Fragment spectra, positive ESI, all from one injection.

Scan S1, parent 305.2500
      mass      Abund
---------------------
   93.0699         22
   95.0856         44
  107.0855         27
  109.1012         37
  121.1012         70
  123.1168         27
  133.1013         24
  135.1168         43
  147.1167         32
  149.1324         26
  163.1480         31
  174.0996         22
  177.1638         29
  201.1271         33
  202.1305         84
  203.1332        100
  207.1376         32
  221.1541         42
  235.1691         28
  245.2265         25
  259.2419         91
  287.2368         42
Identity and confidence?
Small ions: 133.1013 C10H13+, 95.0856 C7H11+, 93.0699 C7H9+. Retention time: 1340 s.

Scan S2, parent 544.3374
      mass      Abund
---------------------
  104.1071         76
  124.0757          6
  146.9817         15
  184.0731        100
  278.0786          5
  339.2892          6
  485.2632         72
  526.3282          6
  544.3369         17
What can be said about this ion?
Tentative formulas, best first: C26H52NNaO7P+ 0.72. Top candidate: [M+Na]+ of C26H52NO7P. Assuming C26H52NNaO7P+: fragment formulas: 526.3282 C26H50NNaO6P+, 485.2632 C23H43NaO7P+, 146.9817 C2H5NaO4P+, 124.0757 C7H10NO+, 104.1071 C5H14NO+. Precursor loses C3H9N to 485.2632. Retention time: 1341 s.

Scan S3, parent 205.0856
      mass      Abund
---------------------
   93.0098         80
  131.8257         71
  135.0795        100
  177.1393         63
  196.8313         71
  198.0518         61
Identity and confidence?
Best ion formula, uncertain: C12H13O3+. Retention time: 1359 s.

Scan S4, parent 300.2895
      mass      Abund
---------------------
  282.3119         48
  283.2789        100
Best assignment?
The ion is C18H38NO2+. Much of the strong signal is not assigned to this ion. Retention time: 1370 s.

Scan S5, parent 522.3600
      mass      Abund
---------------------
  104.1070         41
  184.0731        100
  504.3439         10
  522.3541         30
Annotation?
Tentative formulas, best first: C33H48NO4+ 0.10. Small ions: 104.1070 C5H14NO+. Retention time: 1372 s.

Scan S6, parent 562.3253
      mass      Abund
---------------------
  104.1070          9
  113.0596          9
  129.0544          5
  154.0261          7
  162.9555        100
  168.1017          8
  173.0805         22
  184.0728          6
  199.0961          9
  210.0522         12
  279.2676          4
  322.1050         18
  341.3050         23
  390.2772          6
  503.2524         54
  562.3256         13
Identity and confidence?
Probably LPC 18:0, C26H54NO7P, as [M+K]+. Confidence 0.77. Retention time: 1373 s.
Assigned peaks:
- 562.3256 precursor
- 503.2524 C23H45KO7P+ (C3H9N lost)
- 341.3050 C21H41O3+
- 279.2676 C19H35O+
- 199.0961 C10H15O4+
- 173.0805 C8H13O4+
- 168.1017 C9H14NO2+
- 162.9555 C2H5KO4P+
- 129.0544 C6H9O3+
- 113.0596 C6H9O2+
- 104.1070 C5H14NO+

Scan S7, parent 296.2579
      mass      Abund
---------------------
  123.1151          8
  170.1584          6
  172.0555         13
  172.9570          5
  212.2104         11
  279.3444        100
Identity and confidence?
Best ion formula, uncertain: C18H34NO2+. Retention time: 1378 s.

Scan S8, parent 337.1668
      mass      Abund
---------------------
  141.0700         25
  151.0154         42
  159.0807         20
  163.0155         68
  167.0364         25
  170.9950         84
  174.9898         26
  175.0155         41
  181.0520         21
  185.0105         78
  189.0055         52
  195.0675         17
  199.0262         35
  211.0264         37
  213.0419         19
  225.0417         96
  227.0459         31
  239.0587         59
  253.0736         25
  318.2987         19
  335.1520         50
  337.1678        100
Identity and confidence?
Small ions: 141.0700 C11H9+. Retention time: 1379 s.

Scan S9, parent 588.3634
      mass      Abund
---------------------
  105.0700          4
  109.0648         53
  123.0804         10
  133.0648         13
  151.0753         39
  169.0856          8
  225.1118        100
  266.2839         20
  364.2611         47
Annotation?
Tentative formulas, best first: C30H55NO8P+ 0.23. Retention time: 1381 s.

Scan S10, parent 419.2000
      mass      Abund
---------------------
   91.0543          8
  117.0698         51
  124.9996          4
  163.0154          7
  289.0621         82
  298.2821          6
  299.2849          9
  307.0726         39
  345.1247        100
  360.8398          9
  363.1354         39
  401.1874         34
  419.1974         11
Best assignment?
Best ion formula, uncertain: C23H32O5P+. Confidence 0.68. Retention time: 1390 s.
Assigned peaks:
- 419.1974 precursor
- 401.1874 C23H30O4P+ (H2O lost)
- 363.1354 C19H24O5P+ (C4H8 lost)
- 345.1247 C19H22O4P+ (C4H10O lost)
- 307.0726 C15H16O5P+
- 289.0621 C15H14O4P+
- 163.0154 C5H8O4P+
- 124.9996 C2H6O4P+
- 117.0698 C9H9+
- 91.0543 C7H7+

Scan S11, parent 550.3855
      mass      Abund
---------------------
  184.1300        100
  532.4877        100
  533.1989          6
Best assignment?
Best ion formula, uncertain: C28H57NO7P+. A better scan would help confirm this. Much of the strong signal is not assigned to this ion. Retention time: 1393 s.

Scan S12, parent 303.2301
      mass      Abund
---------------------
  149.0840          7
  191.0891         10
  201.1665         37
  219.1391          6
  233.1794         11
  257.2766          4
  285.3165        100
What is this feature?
Best ion formula, uncertain: C18H32NaO2+. This ion alone may not settle the call. Much of the strong signal is not assigned to this ion. Retention time: 1394 s.

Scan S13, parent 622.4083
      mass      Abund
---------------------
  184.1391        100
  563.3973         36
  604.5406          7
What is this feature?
Best ion formula, uncertain: C31H61NO9P+. This ion alone may not settle the call. Retention time: 1397 s.

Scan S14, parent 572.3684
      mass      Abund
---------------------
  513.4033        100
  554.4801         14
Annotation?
Best ion formula, uncertain: C28H56NNaO7P+. A better scan would help confirm this. Retention time: 1398 s.

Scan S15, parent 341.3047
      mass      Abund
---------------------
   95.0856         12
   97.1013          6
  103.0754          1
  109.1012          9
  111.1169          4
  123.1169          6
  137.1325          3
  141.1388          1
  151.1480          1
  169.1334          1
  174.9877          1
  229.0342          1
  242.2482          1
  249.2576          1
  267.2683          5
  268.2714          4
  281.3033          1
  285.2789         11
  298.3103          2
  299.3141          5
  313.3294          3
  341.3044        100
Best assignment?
Probably MG 18:0, C21H42O4, as [M+H-H2O]+. Confidence 0.80. Retention time: 1399 s.
Assigned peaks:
- 341.3044 precursor
- 285.2789 C18H37O2+ (C3H4O lost)
- 267.2683 C18H35O+ (C3H6O2 lost)
- 249.2576 C18H33+ (C3H8O3 lost)
- 151.1480 C11H19+
- 137.1325 C10H17+
- 123.1169 C9H15+
- 111.1169 C8H15+
- 109.1012 C8H13+
- 103.0754 C5H11O2+
- 97.1013 C7H13+
- 95.0856 C7H11+

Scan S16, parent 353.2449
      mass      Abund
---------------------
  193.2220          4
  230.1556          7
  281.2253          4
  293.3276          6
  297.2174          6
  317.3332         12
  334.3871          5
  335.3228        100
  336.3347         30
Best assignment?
Best ion formula, uncertain: C22H34NaO2+. This ion alone may not settle the call. Retention time: 1402 s.

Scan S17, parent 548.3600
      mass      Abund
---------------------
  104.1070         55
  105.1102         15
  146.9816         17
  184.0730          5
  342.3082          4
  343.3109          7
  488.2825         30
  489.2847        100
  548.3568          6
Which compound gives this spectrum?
Precursor loses C3H9N to 489.2847. Small ions: 104.1070 C5H14NO+. Retention time: 1404 s.

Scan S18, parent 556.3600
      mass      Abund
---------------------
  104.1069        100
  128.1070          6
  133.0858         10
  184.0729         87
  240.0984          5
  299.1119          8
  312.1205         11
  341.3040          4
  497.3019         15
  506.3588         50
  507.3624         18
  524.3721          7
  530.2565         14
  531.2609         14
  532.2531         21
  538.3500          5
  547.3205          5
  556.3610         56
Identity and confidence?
Best ion formula, uncertain: C26H55NO9P+. Confidence 0.53. Retention time: 1412 s.
Assigned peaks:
- 556.3610 precursor
- 538.3500 C26H53NO8P+ (H2O lost)
- 341.3040 C21H41O3+
- 312.1205 C11H23NO7P+
- 240.0984 C8H19NO5P+
- 184.0729 C5H15NO4P+
- 133.0858 C6H13O3+
- 128.1070 C7H14NO+
- 104.1069 C5H14NO+

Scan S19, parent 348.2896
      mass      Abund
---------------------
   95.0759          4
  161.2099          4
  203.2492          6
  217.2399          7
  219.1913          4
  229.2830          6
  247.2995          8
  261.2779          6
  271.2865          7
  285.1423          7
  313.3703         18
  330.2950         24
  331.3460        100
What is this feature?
Best ion formula, uncertain: C22H38NO2+. Much of the strong signal is not assigned to this ion. Retention time: 1463 s.

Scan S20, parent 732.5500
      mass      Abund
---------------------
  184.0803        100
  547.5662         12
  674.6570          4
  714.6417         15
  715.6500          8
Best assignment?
Tentative formulas, best first: C40H79NO8P+ 0.16. Retention time: 1465 s.

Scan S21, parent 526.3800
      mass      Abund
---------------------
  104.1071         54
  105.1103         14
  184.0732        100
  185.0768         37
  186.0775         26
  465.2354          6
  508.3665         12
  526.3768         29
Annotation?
Best ion formula, uncertain: C26H55NO7P+. The selected precursor is its M+2 isotope peak. Confidence 0.65. Retention time: 1480 s.

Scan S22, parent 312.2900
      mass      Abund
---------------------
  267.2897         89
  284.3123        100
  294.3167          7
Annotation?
The ion is C19H38NO2+. A better scan would help confirm this. Retention time: 1483 s.

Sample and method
Sample origin: Mus musculus; MERS coronavirus
MS platform: LTQ Orbitrap Velos
Strain: C57BL/6J-hDPP4
Treatment: icMERS-CoV MA1 infection, 5x10^6 pfu
Dose: 5x10^6 pfu
Time: day 4
Method: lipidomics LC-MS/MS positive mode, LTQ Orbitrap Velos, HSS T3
Material: lung
Project: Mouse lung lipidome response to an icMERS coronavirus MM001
